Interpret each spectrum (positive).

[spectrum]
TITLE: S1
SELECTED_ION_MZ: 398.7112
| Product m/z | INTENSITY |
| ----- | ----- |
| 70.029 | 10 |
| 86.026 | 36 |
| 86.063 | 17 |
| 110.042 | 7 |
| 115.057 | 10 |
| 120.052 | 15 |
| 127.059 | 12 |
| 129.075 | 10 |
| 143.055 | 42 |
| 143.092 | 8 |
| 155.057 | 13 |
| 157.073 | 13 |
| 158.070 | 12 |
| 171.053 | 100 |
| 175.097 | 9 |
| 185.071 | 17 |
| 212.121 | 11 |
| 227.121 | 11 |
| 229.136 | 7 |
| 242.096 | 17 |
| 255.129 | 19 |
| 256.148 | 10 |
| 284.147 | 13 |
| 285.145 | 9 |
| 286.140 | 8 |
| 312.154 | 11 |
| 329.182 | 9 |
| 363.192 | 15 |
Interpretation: Low-mass fragments fit 143.092 C5H11N4O+, 70.029 C3H4NO+. Formula: undetermined. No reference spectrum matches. tR 2.1 min.

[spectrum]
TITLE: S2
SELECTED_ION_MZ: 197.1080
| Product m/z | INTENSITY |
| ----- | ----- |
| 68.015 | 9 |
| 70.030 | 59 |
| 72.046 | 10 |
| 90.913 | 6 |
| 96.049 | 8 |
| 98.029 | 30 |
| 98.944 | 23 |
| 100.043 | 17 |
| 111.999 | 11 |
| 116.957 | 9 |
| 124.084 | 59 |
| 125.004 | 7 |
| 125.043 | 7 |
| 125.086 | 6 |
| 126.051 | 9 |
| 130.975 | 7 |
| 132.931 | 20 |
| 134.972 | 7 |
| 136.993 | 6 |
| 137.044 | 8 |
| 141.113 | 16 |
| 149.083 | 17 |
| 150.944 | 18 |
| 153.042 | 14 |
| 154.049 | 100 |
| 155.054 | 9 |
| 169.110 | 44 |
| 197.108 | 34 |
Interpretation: Formula: undetermined. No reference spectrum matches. tR 2.1 min.

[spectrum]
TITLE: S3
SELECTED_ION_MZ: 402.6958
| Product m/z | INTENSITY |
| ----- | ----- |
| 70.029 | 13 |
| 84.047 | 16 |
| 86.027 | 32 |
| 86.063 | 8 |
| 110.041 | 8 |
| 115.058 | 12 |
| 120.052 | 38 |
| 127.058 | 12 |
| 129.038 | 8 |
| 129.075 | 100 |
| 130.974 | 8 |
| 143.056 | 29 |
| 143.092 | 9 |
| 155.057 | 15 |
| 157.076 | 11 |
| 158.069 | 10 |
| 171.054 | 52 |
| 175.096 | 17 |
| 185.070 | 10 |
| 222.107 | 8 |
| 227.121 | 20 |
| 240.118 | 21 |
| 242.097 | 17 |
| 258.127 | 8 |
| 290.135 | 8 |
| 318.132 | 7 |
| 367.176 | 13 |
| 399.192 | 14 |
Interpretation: Low-mass fragments fit 157.076 C10H9N2+, 70.029 C3H4NO+. Formula: undetermined. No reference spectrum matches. tR 2.1 min.

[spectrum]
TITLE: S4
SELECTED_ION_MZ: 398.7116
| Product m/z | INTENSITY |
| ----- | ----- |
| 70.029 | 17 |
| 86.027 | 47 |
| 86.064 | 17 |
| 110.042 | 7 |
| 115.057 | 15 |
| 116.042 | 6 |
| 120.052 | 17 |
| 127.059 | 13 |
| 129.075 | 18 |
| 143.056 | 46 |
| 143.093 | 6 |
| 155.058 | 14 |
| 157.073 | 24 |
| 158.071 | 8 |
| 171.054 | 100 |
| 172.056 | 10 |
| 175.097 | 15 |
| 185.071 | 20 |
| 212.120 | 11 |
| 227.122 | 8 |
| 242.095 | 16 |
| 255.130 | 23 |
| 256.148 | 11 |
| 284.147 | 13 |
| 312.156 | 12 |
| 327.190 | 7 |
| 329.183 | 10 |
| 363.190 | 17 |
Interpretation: Low-mass fragments fit 143.093 C5H11N4O+, 70.029 C3H4NO+. Formula: undetermined. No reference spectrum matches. tR 2.2 min.

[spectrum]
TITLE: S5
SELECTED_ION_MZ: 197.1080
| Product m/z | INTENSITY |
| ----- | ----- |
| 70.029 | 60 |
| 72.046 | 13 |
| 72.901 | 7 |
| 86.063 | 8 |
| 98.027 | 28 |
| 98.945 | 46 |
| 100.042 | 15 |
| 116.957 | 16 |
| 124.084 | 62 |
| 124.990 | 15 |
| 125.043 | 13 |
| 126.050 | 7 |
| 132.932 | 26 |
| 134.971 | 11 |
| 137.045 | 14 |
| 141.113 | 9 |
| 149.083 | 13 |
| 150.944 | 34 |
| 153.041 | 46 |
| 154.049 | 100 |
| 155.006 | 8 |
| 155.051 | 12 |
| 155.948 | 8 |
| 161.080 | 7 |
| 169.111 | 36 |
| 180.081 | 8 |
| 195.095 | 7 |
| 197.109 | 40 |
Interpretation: Formula: undetermined. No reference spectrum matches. tR 2.2 min.

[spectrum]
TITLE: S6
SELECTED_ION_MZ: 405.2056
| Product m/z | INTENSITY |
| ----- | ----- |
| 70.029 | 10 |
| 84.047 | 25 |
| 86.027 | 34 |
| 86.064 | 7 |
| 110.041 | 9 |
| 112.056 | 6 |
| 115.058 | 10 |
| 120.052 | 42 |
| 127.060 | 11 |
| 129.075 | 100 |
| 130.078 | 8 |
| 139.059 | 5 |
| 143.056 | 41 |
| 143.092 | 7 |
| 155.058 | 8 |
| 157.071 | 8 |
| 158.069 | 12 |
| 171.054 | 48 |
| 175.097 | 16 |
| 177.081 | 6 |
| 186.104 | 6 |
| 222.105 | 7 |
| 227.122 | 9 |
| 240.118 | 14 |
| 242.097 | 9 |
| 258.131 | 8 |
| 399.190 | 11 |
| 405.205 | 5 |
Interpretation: Low-mass fragments fit 143.092 C5H11N4O+, 70.029 C3H4NO+. Formula: undetermined. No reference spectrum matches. tR 2.2 min.

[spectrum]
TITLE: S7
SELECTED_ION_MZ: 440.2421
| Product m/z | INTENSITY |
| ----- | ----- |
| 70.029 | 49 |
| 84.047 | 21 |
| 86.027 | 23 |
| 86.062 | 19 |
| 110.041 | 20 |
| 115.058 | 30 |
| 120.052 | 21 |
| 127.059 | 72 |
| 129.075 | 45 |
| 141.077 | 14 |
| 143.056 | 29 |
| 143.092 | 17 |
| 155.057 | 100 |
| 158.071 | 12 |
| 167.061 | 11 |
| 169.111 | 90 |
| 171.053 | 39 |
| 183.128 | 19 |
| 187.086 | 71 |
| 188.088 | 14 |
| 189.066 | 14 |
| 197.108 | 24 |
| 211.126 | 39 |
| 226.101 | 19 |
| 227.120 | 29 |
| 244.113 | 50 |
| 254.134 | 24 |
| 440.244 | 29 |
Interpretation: Low-mass fragments fit 167.061 C11H7N2+, 158.071 C9H8N3+, 143.092 C5H11N4O+, 141.077 C5H9N4O+, 70.029 C3H4NO+. Formula: undetermined. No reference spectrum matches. tR 2.2 min.

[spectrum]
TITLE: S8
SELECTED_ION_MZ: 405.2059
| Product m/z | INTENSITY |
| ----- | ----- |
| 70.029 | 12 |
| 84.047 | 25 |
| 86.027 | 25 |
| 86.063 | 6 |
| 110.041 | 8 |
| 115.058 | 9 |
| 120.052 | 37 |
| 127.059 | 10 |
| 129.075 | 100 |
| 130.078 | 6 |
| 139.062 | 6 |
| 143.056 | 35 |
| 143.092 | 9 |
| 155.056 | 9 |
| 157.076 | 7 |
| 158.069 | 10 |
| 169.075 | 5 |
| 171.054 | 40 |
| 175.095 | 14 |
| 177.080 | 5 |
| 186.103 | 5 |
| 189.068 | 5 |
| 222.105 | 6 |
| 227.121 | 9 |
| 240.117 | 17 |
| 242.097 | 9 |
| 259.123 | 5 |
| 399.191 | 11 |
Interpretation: Low-mass fragments fit 157.076 C10H9N2+, 139.062 C5H7N4O+, 70.029 C3H4NO+. Formula: undetermined. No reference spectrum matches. tR 2.2 min.

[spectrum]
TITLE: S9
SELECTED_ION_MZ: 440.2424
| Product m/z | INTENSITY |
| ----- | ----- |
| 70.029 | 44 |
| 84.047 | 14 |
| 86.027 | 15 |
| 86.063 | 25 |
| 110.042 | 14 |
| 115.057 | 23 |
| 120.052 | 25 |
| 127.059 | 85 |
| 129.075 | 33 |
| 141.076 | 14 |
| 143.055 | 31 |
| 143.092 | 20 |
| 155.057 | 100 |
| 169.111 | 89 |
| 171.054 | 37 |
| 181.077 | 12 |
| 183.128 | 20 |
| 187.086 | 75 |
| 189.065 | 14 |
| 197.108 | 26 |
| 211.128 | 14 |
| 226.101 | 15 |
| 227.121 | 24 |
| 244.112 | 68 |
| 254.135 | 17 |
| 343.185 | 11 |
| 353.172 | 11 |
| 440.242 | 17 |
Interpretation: Low-mass fragments fit 143.092 C5H11N4O+, 70.029 C3H4NO+. Formula: undetermined. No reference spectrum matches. tR 2.2 min.

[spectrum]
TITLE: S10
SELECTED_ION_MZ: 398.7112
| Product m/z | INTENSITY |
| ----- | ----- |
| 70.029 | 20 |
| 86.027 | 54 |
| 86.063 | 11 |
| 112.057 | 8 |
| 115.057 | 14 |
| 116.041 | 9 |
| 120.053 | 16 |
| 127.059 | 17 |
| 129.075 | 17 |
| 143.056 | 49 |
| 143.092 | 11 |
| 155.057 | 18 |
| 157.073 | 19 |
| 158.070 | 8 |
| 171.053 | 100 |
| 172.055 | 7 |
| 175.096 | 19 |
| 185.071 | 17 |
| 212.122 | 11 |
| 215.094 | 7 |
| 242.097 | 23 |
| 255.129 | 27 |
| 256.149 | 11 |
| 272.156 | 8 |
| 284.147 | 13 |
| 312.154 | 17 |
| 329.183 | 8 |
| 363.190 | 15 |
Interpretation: Low-mass fragments fit 143.092 C5H11N4O+, 70.029 C3H4NO+. Formula: undetermined. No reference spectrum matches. tR 2.2 min.

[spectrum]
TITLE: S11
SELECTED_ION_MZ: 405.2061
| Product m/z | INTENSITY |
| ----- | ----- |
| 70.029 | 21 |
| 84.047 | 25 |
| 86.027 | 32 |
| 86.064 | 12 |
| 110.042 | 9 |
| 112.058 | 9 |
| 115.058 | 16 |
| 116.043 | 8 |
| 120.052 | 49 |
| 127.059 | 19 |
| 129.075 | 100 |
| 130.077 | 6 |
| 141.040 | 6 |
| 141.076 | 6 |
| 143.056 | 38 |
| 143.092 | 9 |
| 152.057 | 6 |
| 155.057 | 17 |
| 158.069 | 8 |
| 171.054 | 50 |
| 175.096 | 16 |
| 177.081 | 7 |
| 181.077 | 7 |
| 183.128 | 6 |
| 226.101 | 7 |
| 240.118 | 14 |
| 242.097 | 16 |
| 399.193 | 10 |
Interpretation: Low-mass fragments fit 70.029 C3H4NO+. Formula: undetermined. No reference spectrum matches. tR 2.2 min.

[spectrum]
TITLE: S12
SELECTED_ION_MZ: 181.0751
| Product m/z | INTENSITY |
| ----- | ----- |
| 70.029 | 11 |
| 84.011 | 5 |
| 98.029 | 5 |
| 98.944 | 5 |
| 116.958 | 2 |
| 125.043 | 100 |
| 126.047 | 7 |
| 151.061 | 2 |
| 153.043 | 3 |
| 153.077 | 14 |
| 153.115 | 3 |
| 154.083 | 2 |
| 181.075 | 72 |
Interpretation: Formula: undetermined. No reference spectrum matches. tR 2.3 min.

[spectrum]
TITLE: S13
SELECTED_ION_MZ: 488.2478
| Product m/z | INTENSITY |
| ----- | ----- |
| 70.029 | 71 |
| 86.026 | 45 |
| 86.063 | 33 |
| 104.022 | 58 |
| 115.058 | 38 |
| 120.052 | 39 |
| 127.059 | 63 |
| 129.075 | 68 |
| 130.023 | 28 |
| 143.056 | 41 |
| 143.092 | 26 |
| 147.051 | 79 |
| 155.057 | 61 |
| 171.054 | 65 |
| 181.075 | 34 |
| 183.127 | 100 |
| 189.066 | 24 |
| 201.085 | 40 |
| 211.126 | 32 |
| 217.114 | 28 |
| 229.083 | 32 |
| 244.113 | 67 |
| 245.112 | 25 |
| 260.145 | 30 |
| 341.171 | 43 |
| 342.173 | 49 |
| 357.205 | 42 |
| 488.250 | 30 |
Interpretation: Low-mass fragments fit 143.092 C5H11N4O+, 70.029 C3H4NO+. Formula: undetermined. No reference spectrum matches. tR 2.3 min.

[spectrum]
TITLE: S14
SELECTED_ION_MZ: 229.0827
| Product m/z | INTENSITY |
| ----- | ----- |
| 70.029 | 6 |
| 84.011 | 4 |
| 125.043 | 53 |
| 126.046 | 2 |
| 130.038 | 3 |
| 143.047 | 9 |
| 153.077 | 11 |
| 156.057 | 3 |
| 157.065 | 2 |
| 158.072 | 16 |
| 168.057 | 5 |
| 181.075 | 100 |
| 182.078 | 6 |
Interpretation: Low-mass fragments fit 153.077 C6H9N4O+, 70.029 C3H4NO+. Formula: undetermined. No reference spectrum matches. tR 2.3 min.

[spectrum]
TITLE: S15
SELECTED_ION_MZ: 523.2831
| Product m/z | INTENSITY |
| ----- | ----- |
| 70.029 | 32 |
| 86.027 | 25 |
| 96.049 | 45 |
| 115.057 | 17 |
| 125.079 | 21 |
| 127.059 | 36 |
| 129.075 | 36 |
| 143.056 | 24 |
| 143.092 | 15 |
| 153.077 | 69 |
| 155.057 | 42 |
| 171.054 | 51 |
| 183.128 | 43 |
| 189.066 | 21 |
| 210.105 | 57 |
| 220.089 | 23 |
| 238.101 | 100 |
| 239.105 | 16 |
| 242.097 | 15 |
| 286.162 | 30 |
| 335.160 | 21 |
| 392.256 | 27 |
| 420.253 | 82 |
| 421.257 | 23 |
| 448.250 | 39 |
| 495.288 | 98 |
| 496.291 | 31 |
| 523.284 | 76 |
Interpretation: Mass differences fit CO to 495.288, C2H5NO2 to 448.250. Low-mass fragments fit 153.077 C6H9N4O+, 70.029 C3H4NO+. Formula: undetermined. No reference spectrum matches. tR 2.3 min.

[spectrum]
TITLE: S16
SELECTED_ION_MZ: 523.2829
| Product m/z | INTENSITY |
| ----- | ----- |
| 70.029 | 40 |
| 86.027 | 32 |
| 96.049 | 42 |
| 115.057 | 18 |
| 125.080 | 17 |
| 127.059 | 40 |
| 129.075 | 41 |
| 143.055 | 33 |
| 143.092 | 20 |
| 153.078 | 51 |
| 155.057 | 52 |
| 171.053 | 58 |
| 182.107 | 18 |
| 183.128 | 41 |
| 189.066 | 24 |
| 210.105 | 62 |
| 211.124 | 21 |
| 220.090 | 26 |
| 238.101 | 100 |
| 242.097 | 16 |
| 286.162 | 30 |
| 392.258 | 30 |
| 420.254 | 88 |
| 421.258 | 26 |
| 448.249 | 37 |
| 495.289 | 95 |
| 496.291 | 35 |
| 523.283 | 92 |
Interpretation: Mass differences fit C2H5NO2 to 448.249. Low-mass fragments fit 70.029 C3H4NO+. Formula: undetermined. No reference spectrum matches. tR 2.3 min.

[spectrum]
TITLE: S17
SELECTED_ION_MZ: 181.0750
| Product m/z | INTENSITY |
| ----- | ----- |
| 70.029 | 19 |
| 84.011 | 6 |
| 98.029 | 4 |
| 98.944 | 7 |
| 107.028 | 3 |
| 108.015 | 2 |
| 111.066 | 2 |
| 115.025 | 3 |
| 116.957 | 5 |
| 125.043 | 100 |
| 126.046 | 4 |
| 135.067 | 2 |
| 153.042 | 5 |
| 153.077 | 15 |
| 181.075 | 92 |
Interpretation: Formula: undetermined. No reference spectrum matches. tR 2.3 min.

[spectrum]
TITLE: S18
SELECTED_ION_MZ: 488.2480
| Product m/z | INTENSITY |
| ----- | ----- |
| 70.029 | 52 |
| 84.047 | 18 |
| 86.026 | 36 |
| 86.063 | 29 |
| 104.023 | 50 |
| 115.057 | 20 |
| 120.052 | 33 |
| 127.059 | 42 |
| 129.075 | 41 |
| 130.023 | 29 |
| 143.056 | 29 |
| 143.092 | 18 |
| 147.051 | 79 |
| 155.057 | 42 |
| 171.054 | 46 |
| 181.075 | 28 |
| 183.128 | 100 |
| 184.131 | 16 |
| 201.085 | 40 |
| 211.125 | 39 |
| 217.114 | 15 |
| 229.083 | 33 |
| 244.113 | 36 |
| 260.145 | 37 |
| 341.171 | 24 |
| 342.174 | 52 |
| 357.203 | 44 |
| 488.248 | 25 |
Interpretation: Low-mass fragments fit 143.092 C5H11N4O+, 70.029 C3H4NO+. Formula: undetermined. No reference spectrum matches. tR 2.3 min.

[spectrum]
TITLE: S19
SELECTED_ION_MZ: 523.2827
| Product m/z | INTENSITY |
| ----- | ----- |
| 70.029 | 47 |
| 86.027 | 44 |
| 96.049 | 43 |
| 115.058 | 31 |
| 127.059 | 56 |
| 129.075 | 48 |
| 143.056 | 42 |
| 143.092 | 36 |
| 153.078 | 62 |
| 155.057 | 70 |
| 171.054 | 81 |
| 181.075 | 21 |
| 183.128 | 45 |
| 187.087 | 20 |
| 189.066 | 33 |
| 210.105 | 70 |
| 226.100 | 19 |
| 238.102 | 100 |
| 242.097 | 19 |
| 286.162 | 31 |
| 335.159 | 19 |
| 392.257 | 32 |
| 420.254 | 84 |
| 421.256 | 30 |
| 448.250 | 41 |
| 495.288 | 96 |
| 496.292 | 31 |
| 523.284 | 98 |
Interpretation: Mass differences fit CO to 495.288, C2H5NO2 to 448.250. Low-mass fragments fit 70.029 C3H4NO+. Formula: undetermined. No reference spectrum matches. tR 2.4 min.

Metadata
Species named by the depositors: Skin microbe isolates
Mass spectrometer: impact HD
Material: culture extract of skin isolate
Setting: human skin isolate
Medium: TSB
Extract: SPE HLB, 100% MeOH elution
Data set: Human Skin Microbiome Isolates
Keywords: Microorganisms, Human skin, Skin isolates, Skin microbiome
